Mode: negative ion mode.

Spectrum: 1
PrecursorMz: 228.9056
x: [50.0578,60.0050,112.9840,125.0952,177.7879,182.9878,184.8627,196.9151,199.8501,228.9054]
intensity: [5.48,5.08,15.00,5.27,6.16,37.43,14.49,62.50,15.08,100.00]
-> Likely inorganic or metal-containing ion. Estimated probability 0.80. Eluted at 1182 s. Energy setting: 21.5.

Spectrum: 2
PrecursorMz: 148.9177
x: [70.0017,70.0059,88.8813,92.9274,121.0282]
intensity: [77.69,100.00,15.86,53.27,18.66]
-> Likely inorganic or metal-containing ion. A better scan would help confirm this. Estimated probability 0.78. Eluted at 1182 s. Energy setting: 21.5.

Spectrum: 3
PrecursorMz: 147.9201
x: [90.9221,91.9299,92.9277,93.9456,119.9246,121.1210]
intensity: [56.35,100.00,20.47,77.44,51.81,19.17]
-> Likely inorganic or metal-containing ion. Estimated probability 0.80. Eluted at 1183 s. Energy setting: 21.5.

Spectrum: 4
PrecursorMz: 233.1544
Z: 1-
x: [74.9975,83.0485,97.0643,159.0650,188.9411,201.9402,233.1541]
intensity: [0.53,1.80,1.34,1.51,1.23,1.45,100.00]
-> Likely inorganic or metal-containing ion. A better scan would help confirm this. Estimated probability 0.78. Eluted at 1183 s. Energy setting: 21.5.

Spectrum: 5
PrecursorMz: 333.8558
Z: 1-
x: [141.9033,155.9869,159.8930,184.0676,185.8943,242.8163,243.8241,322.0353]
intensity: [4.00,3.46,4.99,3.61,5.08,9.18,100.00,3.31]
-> Likely inorganic or metal-containing ion. A better scan would help confirm this. Estimated probability 0.78. Eluted at 1184 s. Energy setting: 21.5.

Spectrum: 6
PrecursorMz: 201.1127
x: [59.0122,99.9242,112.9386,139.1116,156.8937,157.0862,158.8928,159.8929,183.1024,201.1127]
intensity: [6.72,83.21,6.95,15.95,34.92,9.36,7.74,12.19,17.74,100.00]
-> Likely inorganic or metal-containing ion. A better scan would help confirm this. Estimated probability 0.78. The spectrum may be mixed. Eluted at 1184 s. Energy setting: 21.5.

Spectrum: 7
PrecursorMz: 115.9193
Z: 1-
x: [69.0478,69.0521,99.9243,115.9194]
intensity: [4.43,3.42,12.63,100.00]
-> Likely inorganic or metal-containing ion. A better scan would help confirm this. Estimated probability 0.78. Eluted at 1185 s. Energy setting: 21.5.

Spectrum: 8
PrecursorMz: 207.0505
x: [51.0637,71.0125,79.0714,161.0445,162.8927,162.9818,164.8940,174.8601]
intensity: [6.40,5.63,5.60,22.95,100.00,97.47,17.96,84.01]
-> Likely inorganic or metal-containing ion. Estimated probability 0.80. The spectrum may be mixed. Eluted at 1186 s. Energy setting: 21.5.

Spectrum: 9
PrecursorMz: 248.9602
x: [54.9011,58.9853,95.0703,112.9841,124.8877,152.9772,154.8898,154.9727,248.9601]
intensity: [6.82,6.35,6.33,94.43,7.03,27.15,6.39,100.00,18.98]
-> Likely inorganic or metal-containing ion. Estimated probability 0.80. Eluted at 1188 s. Energy setting: 21.5.

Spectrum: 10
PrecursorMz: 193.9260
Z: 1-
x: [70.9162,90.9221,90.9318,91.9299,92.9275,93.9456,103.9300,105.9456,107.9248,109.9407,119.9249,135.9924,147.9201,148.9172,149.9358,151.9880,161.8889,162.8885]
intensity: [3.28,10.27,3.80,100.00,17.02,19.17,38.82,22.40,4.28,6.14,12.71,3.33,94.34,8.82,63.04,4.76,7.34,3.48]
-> Likely inorganic or metal-containing ion. Estimated probability 0.80. Eluted at 1188 s. Energy setting: 21.5.

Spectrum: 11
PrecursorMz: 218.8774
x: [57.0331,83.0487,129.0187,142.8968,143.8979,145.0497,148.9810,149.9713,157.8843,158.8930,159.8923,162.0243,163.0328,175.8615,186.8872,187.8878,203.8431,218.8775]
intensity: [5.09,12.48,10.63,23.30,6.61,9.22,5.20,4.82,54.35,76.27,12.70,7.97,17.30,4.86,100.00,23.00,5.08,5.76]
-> Likely inorganic or metal-containing ion. Estimated probability 0.80. Eluted at 1189 s. Energy setting: 21.5.

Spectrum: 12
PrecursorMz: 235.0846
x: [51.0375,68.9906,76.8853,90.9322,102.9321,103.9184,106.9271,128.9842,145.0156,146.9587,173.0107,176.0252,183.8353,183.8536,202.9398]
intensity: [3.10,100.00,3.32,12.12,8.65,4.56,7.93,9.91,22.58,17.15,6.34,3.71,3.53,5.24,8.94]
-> Likely inorganic or metal-containing ion. A better scan would help confirm this. Estimated probability 0.78. Eluted at 1189 s. Energy setting: 21.5.

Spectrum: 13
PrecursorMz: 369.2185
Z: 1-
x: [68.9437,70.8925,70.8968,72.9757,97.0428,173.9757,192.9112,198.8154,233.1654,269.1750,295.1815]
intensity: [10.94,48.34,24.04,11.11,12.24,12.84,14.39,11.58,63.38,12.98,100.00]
ann: [null,null,null,null,null,null,null,null,"C14H21N2O- (loss of C8H8O2)",null,"C19H23N2O- (loss of C3H6O2)"]
-> The ion is C22H29N2O3-. A better scan would help confirm this. Estimated probability 0.94. Eluted at 1191 s. Energy setting: 21.5.

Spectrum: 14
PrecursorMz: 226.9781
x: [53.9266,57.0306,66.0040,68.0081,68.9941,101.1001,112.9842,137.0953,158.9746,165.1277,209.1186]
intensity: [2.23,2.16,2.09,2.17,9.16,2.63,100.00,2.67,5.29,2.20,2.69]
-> Likely inorganic or metal-containing ion. A better scan would help confirm this. Estimated probability 0.78. Eluted at 1192 s. Energy setting: 21.5.

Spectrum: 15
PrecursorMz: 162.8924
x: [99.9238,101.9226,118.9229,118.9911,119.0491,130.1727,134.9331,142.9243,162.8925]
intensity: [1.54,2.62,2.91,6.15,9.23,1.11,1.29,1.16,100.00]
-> Likely inorganic or metal-containing ion. A better scan would help confirm this. Estimated probability 0.78. Eluted at 1192 s. Energy setting: 21.5.

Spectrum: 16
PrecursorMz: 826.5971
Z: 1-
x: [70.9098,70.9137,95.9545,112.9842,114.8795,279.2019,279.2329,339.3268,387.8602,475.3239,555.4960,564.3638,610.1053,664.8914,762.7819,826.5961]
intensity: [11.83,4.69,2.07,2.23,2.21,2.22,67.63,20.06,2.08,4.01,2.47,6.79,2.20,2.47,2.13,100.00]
ann: [null,null,null,null,null,null,"C18H31O2-","C22H43O2-",null,null,null,null,null,null,null,"precursor"]
-> Best ion formula, uncertain: C46H85NO9P-. A better scan would help confirm this. Estimated probability 0.72. Eluted at 1192 s. Energy setting: 21.5.
Possible structures for C46H86NO9P [M-H]- (probability): CCCCCC=CCC=CCCCCCCCC(=O)OCC(COP(=O)(O)OCCNC(=O)CCCCCCC)OC(=O)CCCCCCCCCCCCCC (7%) | CCCCCC=CCC=CCCCCCCCC(=O)OCC(COP(=O)(O)OCCNC(=O)CCCCC)OC(=O)CCCCCCCCCCCCCCCC (3%) | CCCCCC=CCC=CCCCCCCCC(=O)OCC(COP(=O)(O)OCCNC(=O)CCCCCCCCC)OC(=O)CCCCCCCCCCCC (3%) | other (87%)

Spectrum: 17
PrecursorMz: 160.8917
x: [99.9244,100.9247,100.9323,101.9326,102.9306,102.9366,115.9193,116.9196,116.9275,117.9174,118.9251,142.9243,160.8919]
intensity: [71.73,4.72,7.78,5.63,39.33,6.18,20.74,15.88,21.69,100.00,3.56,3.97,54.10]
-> Likely inorganic or metal-containing ion. Estimated probability 0.80. The spectrum may be mixed. Eluted at 1192 s. Energy setting: 21.5.

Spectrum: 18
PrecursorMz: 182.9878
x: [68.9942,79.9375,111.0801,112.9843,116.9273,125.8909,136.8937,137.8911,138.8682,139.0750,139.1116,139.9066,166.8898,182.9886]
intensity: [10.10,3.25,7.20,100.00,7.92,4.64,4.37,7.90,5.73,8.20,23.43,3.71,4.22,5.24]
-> Likely inorganic or metal-containing ion. Estimated probability 0.80. Eluted at 1192 s. Energy setting: 21.5.

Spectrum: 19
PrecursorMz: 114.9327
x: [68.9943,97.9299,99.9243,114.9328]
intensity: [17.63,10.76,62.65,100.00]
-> Likely inorganic or metal-containing ion. A better scan would help confirm this. Estimated probability 0.78. Eluted at 1193 s. Energy setting: 21.5.

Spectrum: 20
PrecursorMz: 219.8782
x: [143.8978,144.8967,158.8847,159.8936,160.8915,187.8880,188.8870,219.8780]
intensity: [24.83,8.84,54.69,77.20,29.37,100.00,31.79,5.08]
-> Likely inorganic or metal-containing ion. Estimated probability 0.80. Eluted at 1193 s. Energy setting: 21.5.

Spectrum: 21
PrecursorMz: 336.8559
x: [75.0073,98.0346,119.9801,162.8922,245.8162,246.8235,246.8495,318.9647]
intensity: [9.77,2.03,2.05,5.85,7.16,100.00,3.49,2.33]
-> Likely inorganic or metal-containing ion. Estimated probability 0.80. Eluted at 1193 s. Energy setting: 21.5.

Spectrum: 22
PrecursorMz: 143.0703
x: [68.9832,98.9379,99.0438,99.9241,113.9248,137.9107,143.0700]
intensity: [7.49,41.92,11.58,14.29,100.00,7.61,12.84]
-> Likely inorganic or metal-containing ion. Estimated probability 0.80. The spectrum may be mixed. Eluted at 1194 s. Energy setting: 21.5.

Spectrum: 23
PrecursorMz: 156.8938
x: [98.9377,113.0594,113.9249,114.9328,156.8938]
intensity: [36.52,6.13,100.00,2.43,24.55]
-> Likely inorganic or metal-containing ion. Estimated probability 0.80. The spectrum may be mixed. Eluted at 1194 s. Energy setting: 21.5.

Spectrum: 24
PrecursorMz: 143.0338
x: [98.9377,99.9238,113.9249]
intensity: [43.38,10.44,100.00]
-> Likely inorganic or metal-containing ion. Estimated probability 0.80. The spectrum may be mixed. Eluted at 1194 s. Energy setting: 21.5.

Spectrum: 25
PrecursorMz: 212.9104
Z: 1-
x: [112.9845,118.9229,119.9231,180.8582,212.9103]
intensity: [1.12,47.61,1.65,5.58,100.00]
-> Likely inorganic or metal-containing ion. Estimated probability 0.80. Eluted at 1194 s. Energy setting: 21.5.

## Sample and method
Sample origin: Solanum lycopersicum
Instrument: Thermo Q Exactive Plus Orbitrap
Run details: strain: Moneymaker; method: C30 reversed phase, negative mode; extract: isopropanol/chloroform/methanol lipid extraction; material: roots; treatment: control (no waterlogging); chromatography: Reversed phase; Thermo Accucore C30 (150 x 2.1mm,2.6um)
Data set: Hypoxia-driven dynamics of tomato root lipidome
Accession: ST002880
